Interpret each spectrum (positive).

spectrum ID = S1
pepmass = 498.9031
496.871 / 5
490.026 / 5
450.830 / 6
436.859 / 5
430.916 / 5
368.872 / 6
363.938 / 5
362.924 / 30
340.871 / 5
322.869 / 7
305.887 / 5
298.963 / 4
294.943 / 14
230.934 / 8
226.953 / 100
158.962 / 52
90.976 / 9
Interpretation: Reads as inorganic or metal-containing ion. (p = 0.80). RT = 9.9 min

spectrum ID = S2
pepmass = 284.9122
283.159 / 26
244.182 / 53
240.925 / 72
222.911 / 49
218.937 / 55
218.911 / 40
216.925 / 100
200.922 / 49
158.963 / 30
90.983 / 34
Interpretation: Reads as inorganic or metal-containing ion. A better scan would help confirm this. (p = 0.70). RT = 9.9 min

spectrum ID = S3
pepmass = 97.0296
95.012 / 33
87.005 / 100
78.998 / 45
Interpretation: Best ion formula, uncertain: C5H5O2+. A better scan would help confirm this. RT = 10.0 min

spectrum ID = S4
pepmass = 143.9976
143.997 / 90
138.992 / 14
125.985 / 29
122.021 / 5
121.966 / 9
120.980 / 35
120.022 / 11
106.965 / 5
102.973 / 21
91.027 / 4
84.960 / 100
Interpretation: Reads as inorganic or metal-containing ion. (p = 0.80). RT = 10.0 min

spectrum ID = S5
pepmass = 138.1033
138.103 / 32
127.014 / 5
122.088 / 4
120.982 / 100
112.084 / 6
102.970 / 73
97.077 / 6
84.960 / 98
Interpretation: C7H12N3+; most likely C7H11N3 as [M+H]+. No structure assigned. Much of the strong signal is not assigned to this ion. RT = 9.9 min

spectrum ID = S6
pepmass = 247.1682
247.167 / 35 "C12H19N6+ (precursor)"
230.930 / 4
226.937 / 6
206.138 / 6
191.094 / 4
190.134 / 5 "C11H16N3+ (CH3N3 lost)"
166.904 / 7
125.091 / 16
124.088 / 100 "C6H10N3+"
Interpretation: Best ion formula, uncertain: C12H19N6+. A better scan would help confirm this. (p = 0.86). RT = 9.9 min

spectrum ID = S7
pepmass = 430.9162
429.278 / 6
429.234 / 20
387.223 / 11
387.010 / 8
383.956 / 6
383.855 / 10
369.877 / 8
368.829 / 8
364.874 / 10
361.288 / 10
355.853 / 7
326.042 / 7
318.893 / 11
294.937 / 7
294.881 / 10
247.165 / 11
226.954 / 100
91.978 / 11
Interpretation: Reads as inorganic or metal-containing ion. A better scan would help confirm this. (p = 0.56). RT = 9.9 min

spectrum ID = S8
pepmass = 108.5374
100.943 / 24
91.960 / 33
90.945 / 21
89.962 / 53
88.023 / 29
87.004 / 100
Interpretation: Reads as inorganic or metal-containing ion. A better scan would help confirm this. (p = 0.78). RT = 10.0 min

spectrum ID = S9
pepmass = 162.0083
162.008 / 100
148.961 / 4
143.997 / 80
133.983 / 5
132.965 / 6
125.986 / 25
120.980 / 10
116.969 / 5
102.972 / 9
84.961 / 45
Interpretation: Reads as inorganic or metal-containing ion. (p = 0.80). RT = 10.0 min

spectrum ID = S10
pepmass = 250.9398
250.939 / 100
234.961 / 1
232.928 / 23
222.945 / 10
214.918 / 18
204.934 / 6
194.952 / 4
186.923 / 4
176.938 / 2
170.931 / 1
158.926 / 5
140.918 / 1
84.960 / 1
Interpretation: Reads as inorganic or metal-containing ion. (p = 0.80). RT = 10.0 min

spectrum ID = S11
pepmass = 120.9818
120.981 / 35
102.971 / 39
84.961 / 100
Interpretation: Losses from the precursor: H2O to 102.971, 2 H2O to 84.961. RT = 10.0 min

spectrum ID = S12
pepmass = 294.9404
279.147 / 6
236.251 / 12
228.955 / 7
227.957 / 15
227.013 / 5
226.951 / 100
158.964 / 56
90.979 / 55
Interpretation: Probably not a sample metabolite as such: salt cluster ion, C4O4F6Na3+. (p = 0.97). RT = 9.8 min

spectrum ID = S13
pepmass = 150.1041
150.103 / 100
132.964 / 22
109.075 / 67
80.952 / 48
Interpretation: Composition C8H12N3+; not identified further. A better scan would help confirm this. RT = 9.8 min

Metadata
Sample origin: Homo sapiens
Acquired on: maXis
Study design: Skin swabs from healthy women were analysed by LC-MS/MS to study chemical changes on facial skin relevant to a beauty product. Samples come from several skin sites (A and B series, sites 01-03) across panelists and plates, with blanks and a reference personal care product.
Run details: clinical group: healthy; method: C18 reverse phase, ESI positive, maXis; extract: ethanol-water 1:1; material: facial skin swab
Project: Shiseido skin samples
